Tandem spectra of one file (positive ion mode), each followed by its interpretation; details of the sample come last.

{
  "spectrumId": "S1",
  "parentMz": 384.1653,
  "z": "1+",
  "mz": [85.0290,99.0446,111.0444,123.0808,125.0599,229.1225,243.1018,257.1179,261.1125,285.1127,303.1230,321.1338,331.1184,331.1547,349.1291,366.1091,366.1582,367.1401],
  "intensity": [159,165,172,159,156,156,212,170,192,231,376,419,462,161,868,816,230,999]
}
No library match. No formula scored well. Neutral losses: NH3 to 367.1401, H2O + NH3 to 349.1291. By mass alone: 125.0599 C7H9O2+, 111.0444 C6H7O2+, 99.0446 C5H7O2+. Elutes at 227 s.

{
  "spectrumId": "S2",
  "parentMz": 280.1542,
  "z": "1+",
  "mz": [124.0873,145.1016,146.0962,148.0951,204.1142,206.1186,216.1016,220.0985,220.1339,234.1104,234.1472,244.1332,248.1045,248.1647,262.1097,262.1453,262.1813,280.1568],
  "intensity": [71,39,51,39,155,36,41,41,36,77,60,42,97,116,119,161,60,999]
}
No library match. No formula scored well. Neutral losses: 2 H2O to 244.1332, C2H4O2 to 220.1339. By mass alone: 146.0962 C10H12N+, 124.0873 C6H10N3+. Elutes at 224 s.

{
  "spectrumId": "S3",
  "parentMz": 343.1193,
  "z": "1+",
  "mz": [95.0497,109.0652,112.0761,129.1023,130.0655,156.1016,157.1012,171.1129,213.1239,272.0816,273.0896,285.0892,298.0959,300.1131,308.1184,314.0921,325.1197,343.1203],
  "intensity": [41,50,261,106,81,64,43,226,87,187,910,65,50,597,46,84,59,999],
  "ion": ["C6H7O+","","","","C9H8N+","","","","","C17H10N3O+ (loss of C3H5NO)","C17H11N3O+•","","","C19H14N3O+ (loss of HNCO)","","C19H12N3O2+ (loss of CH3N)","","precursor"]
}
C20H15N4O2+; most likely C20H14N4O2 as [M+H]+. No structure assigned. Elutes at 271 s.

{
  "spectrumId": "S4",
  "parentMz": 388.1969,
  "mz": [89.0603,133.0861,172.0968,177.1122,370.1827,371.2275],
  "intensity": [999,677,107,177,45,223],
  "ion": ["C4H9O2+","","C8H14NO3+","C8H17O4+","",""]
}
Best ion formula, uncertain: C18H30NO8+. Elutes at 225 s.

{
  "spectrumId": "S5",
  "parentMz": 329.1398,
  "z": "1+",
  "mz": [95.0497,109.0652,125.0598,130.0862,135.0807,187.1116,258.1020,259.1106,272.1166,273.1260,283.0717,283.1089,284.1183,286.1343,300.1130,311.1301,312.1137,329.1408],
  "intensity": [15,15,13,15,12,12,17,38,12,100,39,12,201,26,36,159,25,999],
  "ion": ["C6H7O+","C7H9O+","","","","","C17H12N3+ (loss of C3H5NO)","C17H13N3+•","","C18H15N3+•","","","C19H14N3+ (loss of CH3NO)","C19H16N3+ (loss of HNCO)","C19H14N3O+ (loss of CH3N)","C20H15N4+ (loss of H2O)","C20H14N3O+ (loss of NH3)","precursor"]
}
C20H17N4O+; most likely C20H16N4O as [M+H]+. No structure assigned. Elutes at 253 s.
Structure candidates for C20H16N4O [M+H]+, most likely first: O=C1NCCCc2[nH]c3c(ccc4cnc(-c5cccnc5)cc43)c21 (0.06); O=C1NCCc2c(-c3[nH]c4cccc5c4c3CN5)[nH]c3cccc1c23 (in silico) (0.05); Cn1ncc2c1CCc1c-2c2c(c3c1[nH]c1ccccc13)CNC2=O (0.04); other (0.85)

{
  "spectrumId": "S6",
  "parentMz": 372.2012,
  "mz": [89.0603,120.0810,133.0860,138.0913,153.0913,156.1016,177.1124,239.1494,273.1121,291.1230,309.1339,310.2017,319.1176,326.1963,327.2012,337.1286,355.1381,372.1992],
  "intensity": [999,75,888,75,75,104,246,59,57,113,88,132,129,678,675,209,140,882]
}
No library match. No formula scored well. Neutral losses: CH2O2 to 326.1963. By mass alone: 156.1016 C8H14NO2+, 153.0913 C9H13O2+, 138.0913 C8H12NO+, 120.0810 C8H10N+. Elutes at 219 s.

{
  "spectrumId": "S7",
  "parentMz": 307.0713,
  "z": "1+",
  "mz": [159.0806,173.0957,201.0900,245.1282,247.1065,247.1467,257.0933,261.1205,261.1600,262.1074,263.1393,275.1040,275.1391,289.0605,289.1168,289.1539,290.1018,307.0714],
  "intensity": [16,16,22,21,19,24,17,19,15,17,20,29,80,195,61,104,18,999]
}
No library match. No formula scored well. Neutral losses: H2O to 289.0605. Elutes at 251 s.

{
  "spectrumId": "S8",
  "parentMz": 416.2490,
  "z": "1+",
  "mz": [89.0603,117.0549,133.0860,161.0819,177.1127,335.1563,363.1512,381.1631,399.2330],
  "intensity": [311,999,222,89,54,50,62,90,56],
  "ion": ["C4H9O2+","C5H9O3+","","C7H13O4+","C8H17O4+","","","",""]
}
Tentatively COC(=O)COCCOCCOCCOCCOCCOCCOCCO or a related isomer (C17H34O10, [M+NH4]+). Elutes at 273 s.
Structure candidates for C17H34O10 [M+NH4]+, most likely first: COC(=O)COCCOCCOCCOCCOCCOCCOCCO (0.38); other (0.62)

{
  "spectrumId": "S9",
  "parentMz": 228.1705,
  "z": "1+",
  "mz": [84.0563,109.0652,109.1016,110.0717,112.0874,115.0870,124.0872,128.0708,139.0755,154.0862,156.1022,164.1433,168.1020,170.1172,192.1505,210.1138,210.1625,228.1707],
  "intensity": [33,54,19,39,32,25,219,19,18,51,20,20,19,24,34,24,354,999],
  "ion": ["C3H6N3+","C7H9O+","C8H13+","C5H8N3+","C5H10N3+","C5H11N2O+","C6H10N3+","C6H10NO2+","C8H11O2+ (loss of C3H11N3)","C8H12NO2+ (loss of C3H10N2)","C8H14NO2+ (loss of C3H8N2)","","C9H14NO2+ (loss of C2H8N2)","C9H16NO2+ (loss of C2H6N2)","C11H18N3+ (loss of 2 H2O)","","","precursor"]
}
The ion is C11H22N3O2+. Elutes at 203 s.

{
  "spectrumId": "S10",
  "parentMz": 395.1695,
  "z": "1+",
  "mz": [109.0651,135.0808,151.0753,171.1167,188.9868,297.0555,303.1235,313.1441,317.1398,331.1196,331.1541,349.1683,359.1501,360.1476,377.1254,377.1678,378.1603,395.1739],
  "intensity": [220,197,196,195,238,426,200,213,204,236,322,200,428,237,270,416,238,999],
  "ion": ["C7H9O+","","C9H11O2+","C13H15+","","","C17H19O5+ (loss of C3H8O3)","C19H21O4+ (loss of CH6O4)","","","C19H23O5+ (loss of CH2O2 + H2O)","","C20H23O6+ (loss of 2 H2O)","","","","","precursor"]
}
C20H27O8+; most likely C20H26O8 as [M+H]+. No structure assigned. Elutes at 290 s.
Structure candidates for C20H26O8 [M+H]+, most likely first: Glaucarubolone, CC1=CC(=O)C(O)C2(C)C1CC1OC(=O)C(O)C3C(C)C(O)C4(O)OCC13C42 (0.29); other (0.71)

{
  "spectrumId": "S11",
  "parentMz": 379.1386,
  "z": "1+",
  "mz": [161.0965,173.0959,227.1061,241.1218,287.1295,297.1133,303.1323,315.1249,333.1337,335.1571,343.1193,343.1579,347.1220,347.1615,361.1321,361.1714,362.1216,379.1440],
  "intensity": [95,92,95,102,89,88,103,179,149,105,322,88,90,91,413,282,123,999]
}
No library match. No formula scored well. Neutral losses: CH2O2 to 333.1337. Elutes at 248 s.

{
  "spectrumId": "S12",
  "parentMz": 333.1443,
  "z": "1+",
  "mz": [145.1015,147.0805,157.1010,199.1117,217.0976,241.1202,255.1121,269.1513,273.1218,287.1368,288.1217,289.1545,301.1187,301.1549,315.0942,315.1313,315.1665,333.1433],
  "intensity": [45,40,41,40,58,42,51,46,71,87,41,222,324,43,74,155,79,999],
  "ion": ["","C10H11O+","","C14H15O+","C12H13N2O2+","","C15H15N2O2+ (loss of C2H6O3)","","","","","C16H21N2O3+ (loss of CO2)","C16H17N2O4+ (loss of CH4O)","","","","","precursor"]
}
Best ion formula, uncertain: C17H21N2O5+. Elutes at 276 s.

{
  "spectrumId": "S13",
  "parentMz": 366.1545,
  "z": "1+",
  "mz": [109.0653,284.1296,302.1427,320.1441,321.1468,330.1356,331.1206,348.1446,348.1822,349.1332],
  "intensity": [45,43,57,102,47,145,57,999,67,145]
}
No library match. Candidate ion formulas, none certain: C18H24NO7+ (44% of fragment height). Top candidate: [M+H]+ of C18H23NO7. If C18H24NO7+: main product ions: 348.1446 C18H22NO6+, 109.0653 C7H9O+. Neutral losses: H2O to 348.1446. Elutes at 225 s.

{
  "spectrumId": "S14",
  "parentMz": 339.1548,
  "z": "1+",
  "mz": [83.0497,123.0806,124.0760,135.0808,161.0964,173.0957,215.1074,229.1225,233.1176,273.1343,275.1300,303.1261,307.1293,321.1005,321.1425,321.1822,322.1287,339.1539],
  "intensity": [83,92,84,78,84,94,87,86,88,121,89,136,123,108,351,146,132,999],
  "ion": ["C5H7O+","","C7H10NO+","","","","C14H15O2+","C15H17O2+","C14H17O3+","C13H21O6+ (loss of C3H2N2)","","","C15H19N2O5+ (loss of CH4O)","","","","C16H20NO6+ (loss of NH3)","precursor"]
}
Best ion formula, uncertain: C16H23N2O6+. Elutes at 218 s.

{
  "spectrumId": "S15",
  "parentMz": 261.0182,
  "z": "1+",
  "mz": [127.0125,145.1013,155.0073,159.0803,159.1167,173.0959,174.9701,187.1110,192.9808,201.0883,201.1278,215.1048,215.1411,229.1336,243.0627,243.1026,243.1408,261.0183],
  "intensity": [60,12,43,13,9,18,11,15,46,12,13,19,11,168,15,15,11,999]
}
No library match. No formula scored well. Elutes at 308 s.

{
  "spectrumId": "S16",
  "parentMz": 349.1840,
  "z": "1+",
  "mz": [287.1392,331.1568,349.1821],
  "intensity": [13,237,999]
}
Best ion formula, uncertain: C14H30NaO8+. This ion alone may not settle the call. Elutes at 209 s.

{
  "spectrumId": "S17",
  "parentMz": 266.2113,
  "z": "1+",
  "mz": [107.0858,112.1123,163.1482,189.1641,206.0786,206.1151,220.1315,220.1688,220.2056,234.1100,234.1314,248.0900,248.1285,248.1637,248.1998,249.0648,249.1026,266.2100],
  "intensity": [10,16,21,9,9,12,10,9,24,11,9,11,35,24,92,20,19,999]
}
Best ion formula, uncertain: C16H28NO2+. This spectrum alone may not be enough to confirm it. Elutes at 287 s.

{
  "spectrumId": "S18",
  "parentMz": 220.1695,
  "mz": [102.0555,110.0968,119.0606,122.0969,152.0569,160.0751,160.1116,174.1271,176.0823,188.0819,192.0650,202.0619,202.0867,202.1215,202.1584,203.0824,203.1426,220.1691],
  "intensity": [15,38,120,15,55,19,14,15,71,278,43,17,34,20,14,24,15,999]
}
Best ion formula, uncertain: C14H22NO+. Elutes at 199 s.

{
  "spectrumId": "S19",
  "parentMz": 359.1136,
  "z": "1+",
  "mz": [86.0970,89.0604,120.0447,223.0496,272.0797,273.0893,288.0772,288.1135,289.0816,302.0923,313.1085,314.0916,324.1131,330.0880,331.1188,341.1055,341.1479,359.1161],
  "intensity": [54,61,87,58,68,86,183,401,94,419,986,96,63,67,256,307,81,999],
  "ion": ["","","C7H6NO+","C13H7N2O2+","","","C17H10N3O2+ (loss of C3H5NO)","C18H14N3O+ (loss of C2HNO2)","","C18H12N3O2+ (loss of C2H3NO)","C19H13N4O+ (loss of CH2O2)","C19H12N3O2+ (loss of CH3NO)","","C19H12N3O3+ (loss of CH3N)","C19H15N4O2+ (loss of CO)","","","precursor"]
}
C20H15N4O3+; most likely C20H14N4O3 as [M+H]+. No structure assigned. Elutes at 238 s.

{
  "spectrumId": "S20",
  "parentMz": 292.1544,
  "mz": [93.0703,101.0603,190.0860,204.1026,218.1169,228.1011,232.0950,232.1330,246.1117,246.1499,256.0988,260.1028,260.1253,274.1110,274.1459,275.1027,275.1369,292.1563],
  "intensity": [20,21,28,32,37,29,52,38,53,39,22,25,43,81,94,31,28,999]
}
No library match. No formula scored well. Neutral losses: CH2O2 to 246.1499, C2H6O to 246.1117, C2H4O2 to 232.1330. By mass alone: 93.0703 C7H9+. Elutes at 252 s.

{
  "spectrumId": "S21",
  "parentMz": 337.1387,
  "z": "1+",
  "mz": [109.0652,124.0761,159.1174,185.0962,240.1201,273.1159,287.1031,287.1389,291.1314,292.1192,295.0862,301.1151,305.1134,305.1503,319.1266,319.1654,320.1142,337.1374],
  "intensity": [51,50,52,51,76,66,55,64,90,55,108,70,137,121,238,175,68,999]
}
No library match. No formula scored well. Neutral losses: CH4O to 305.1134. By mass alone: 124.0761 C7H10NO+, 109.0652 C7H9O+. Elutes at 226 s.

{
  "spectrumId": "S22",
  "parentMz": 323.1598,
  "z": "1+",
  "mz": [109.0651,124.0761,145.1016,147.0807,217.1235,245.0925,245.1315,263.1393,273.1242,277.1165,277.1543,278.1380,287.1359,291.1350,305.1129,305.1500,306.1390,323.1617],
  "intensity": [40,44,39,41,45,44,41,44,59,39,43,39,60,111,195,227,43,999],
  "ion": ["C7H9O+","C7H10NO+","","C10H11O+","","C13H13N2O3+ (loss of C3H10O2)","","C14H19N2O3+ (loss of C2H4O2)","C15H17N2O3+ (loss of CH6O2)","","C15H21N2O3+ (loss of CH2O2)","C15H20NO4+ (loss of CH3NO)","","C15H19N2O4+ (loss of CH4O)","","C16H21N2O4+ (loss of H2O)","","precursor"]
}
C16H23N2O5+; most likely C16H22N2O5 as [M+H]+. No structure assigned. Elutes at 228 s.

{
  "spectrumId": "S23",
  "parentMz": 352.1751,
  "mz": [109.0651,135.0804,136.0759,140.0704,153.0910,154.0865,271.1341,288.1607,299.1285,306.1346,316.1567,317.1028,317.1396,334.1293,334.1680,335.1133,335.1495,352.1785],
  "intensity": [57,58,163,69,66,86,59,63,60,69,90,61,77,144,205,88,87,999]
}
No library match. No formula scored well. Neutral losses: NH3 to 335.1495, H2O + NH3 to 317.1396, C2H6O to 306.1346, CH2O2 + H2O to 288.1607. By mass alone: 154.0865 C8H12NO2+, 153.0910 C9H13O2+, 140.0704 C7H10NO2+, 136.0759 C8H10NO+, 109.0651 C7H9O+. Possible markers: 136.0759 (tyrosine immonium). Elutes at 254 s.

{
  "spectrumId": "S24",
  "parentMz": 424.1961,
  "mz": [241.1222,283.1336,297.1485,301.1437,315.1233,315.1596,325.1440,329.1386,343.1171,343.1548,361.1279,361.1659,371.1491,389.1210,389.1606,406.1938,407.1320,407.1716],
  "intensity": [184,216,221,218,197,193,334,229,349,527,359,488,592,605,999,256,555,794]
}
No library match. No formula scored well. Neutral losses: H2O + NH3 to 389.1606. Elutes at 307 s.

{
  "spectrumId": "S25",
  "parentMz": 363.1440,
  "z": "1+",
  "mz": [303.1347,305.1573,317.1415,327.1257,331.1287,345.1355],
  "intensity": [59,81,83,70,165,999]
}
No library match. Candidate ion formulas, none certain: C20H19N4O3+ (48% of fragment height). Elutes at 223 s.

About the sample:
Source given for the study: environmental samples
Mass spectrometer: Q Exactive
Preparation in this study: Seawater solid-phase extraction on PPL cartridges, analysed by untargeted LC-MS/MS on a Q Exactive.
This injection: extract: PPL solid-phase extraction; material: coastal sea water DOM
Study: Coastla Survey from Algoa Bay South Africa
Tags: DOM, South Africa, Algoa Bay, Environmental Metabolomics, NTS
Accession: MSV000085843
